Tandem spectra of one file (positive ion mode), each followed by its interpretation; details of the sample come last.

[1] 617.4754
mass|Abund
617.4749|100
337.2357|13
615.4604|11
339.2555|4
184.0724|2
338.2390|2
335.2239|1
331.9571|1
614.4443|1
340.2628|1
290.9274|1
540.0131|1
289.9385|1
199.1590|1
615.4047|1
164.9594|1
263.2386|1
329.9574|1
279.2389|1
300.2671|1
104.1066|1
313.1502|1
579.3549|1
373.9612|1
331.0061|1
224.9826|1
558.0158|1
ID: Tentative composition C36H66NaO6+. This scan alone may not settle the call. It comes off at 11.6 min.

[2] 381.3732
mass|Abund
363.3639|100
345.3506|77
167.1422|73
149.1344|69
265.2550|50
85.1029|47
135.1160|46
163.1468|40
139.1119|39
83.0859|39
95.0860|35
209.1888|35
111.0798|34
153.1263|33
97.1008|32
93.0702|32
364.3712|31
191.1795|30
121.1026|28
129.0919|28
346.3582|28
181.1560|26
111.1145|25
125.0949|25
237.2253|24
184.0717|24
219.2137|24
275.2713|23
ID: The ion is C25H49O2+. This scan alone may not settle the call. It comes off at 11.7 min.

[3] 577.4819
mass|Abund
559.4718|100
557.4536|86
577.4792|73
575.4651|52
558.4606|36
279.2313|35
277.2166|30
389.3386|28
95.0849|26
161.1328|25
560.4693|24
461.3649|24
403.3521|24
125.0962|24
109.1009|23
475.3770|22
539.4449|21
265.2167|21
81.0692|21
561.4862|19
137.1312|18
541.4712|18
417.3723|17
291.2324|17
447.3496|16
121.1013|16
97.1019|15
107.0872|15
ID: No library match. No formula scored well. Losses from the precursor: H2O to 559.4718. Small ions: 161.1328 C12H17+, 125.0962 C8H13O+, 121.1013 C9H13+, 109.1009 C8H13+. It comes off at 11.7 min.

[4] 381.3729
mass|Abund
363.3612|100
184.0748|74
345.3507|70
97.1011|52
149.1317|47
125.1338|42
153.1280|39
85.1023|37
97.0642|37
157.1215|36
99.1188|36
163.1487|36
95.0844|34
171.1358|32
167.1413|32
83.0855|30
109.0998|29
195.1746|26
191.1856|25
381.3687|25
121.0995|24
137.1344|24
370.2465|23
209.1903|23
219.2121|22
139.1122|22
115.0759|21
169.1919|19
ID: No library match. No formula scored well. Losses from the precursor: 2 H2O to 345.3507. Small ions: 163.1487 C12H19+, 153.1280 C10H17O+, 139.1122 C9H15O+, 115.0759 C6H11O2+, 97.1011 C7H13+, 83.0855 C6H11+. It comes off at 11.7 min.

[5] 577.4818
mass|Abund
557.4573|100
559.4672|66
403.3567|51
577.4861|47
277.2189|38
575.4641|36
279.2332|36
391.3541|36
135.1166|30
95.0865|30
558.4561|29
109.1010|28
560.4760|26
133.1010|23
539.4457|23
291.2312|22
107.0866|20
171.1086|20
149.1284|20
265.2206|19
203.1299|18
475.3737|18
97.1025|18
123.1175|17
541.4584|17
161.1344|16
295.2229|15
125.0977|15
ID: Tentative composition C36H65O5+. This scan alone may not settle the call. It comes off at 11.7 min.

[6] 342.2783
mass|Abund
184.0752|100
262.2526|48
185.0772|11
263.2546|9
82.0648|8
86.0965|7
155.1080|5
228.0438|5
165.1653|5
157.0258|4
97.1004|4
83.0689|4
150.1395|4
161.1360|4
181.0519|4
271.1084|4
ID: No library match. Formula candidates: C23H36NO+ 0.36. Small ions: 86.0965 C5H12N+, 82.0648 C5H8N+. It comes off at 11.7 min.

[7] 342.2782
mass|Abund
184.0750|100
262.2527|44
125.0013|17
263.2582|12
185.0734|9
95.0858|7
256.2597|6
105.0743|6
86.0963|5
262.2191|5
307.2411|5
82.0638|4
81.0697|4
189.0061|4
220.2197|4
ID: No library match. No formula scored well. Small ions: 95.0858 C7H11+, 86.0963 C5H12N+. It comes off at 11.7 min.

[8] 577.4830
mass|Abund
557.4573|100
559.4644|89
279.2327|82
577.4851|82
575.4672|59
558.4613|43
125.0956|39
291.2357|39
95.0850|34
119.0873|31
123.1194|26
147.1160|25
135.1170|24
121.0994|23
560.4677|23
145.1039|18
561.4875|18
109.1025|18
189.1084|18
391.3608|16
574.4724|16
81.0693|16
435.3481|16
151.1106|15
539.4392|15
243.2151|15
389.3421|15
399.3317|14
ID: Tentative composition C36H65O5+. This scan alone may not settle the call. It comes off at 11.7 min.

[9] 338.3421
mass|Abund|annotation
338.3426|100|precursor
321.3144|20|C22H41O+ loss of NH3
97.1008|9|C7H13+
83.0849|9|C6H11+
303.3067|8|
114.0905|7|C6H12NO+
135.1173|7|C10H15+
95.0856|6|C7H11+
149.1311|6|
322.3235|5|
184.0726|5|
100.0756|5|C5H10NO+
121.1009|4|C9H13+
93.0695|4|C7H9+
198.1880|4|
240.2313|3|C15H30NO+ loss of C7H14
111.1167|3|C8H15+
128.1061|3|C7H14NO+
254.2450|3|
262.2549|3|
142.1233|3|C8H16NO+ loss of C14H28
109.1015|3|C8H13+
81.0692|3|C6H9+
163.1485|3|C12H19+ loss of C10H25NO
170.1585|2|
137.1340|2|
177.1641|2|C13H21+ loss of C9H23NO
107.0861|2|C8H11+
ID: C22H44NO+; most likely C22H43NO as [M+H]+. No structure assigned. Class: Fatty Acyls. Confidence 0.95. It comes off at 11.7 min.

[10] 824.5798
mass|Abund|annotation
184.0735|100|C5H15NO4P+
806.5677|15|C46H81NO8P+ loss of H2O
804.5531|11|
807.5734|7|
124.9997|7|C2H6O4P+
805.5545|6|
185.0762|6|
822.5627|4|
ID: Probably PC 38:5;O, C46H82NO9P, as [M+H]+. Confidence 0.89. It comes off at 11.7 min.

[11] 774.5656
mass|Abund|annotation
184.0735|100|C5H15NO4P+
756.5568|13|C42H79NO8P+ loss of H2O
772.5522|12|
124.9991|7|C2H6O4P+
757.5563|6|
185.0761|5|
ID: C42H81NO9P+; most likely C42H80NO9P as [M+H]+. No structure assigned. Class: Glycerophospholipids. Confidence 0.97. It comes off at 11.7 min.

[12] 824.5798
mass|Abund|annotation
184.0735|100|C5H15NO4P+
806.5685|17|C46H81NO8P+ loss of H2O
804.5569|14|
807.5715|9|
805.5579|7|
124.9998|7|C2H6O4P+
822.5618|6|
185.0766|5|
824.5769|4|precursor
ID: Probably PC 38:5;O, C46H82NO9P, as [M+H]+. Confidence 0.89. It comes off at 11.8 min.

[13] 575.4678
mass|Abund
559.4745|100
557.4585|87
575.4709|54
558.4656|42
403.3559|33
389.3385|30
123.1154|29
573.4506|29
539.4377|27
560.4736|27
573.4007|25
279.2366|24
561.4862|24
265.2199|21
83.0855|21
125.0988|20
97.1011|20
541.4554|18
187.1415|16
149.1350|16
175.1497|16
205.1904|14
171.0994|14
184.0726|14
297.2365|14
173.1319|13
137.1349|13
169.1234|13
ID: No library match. Formula candidates: C36H63O5+ 0.94. Top candidate: [M+H]+ of C36H62O5. Assuming C36H63O5+: peaks explained: 557.4585 C36H61O4+, 403.3559 C27H47O2+, 173.1319 C13H17+, 97.1011 C7H13+, 83.0855 C6H11+. Losses from the precursor: H2O to 557.4585. It comes off at 11.8 min.

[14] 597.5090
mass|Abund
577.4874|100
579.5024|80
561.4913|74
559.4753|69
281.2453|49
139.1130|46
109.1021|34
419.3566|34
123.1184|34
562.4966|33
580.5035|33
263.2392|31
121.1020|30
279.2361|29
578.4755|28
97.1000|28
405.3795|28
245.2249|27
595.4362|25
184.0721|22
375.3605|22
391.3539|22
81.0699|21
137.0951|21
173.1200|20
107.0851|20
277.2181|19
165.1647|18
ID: The ion is C36H69O6+. This scan alone may not settle the call. It comes off at 11.8 min.

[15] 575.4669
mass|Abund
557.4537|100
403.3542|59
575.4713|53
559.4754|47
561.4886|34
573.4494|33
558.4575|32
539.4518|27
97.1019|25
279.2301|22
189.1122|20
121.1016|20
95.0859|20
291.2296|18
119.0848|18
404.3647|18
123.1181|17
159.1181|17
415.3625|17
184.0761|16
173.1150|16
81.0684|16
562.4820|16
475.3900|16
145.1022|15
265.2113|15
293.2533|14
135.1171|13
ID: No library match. No formula scored well. Small ions: 135.1171 C10H15+, 121.1016 C9H13+, 95.0859 C7H11+. It comes off at 11.8 min.

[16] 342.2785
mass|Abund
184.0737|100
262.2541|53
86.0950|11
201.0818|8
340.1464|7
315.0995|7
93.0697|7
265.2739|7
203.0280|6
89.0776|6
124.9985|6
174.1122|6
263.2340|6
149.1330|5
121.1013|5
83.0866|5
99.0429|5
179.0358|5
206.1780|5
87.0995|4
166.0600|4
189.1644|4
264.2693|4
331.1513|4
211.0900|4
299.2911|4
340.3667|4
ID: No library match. No formula scored well. Small ions: 149.1330 C11H17+, 121.1013 C9H13+, 93.0697 C7H9+. It comes off at 11.8 min.

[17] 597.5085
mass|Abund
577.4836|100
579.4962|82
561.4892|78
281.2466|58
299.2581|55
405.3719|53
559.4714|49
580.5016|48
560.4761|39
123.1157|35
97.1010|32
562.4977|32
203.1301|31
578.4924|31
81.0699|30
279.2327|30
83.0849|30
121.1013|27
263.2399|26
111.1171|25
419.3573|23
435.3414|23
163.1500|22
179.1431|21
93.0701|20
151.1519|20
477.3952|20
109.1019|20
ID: Tentative composition C36H69O6+. It comes off at 11.8 min.

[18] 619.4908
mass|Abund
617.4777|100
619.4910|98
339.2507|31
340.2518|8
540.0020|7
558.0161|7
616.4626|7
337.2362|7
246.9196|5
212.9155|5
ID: Tentative composition C36H68NaO6+. This scan alone may not settle the call. It comes off at 11.9 min.

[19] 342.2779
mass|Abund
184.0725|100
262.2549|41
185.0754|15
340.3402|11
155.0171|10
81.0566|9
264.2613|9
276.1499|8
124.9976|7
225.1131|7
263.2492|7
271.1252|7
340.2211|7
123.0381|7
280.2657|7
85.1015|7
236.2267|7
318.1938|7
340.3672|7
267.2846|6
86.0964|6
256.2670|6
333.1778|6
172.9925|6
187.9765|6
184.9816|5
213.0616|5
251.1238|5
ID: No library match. No formula scored well. Small ions: 86.0964 C5H12N+, 85.1015 C6H13+. It comes off at 11.9 min.

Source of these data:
Species: Homo sapiens
Mass spectrometer: maXis 4G
Preparation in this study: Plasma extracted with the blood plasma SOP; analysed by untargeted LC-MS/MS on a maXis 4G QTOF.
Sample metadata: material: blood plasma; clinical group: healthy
Data set: Nobel twin study blood plasma
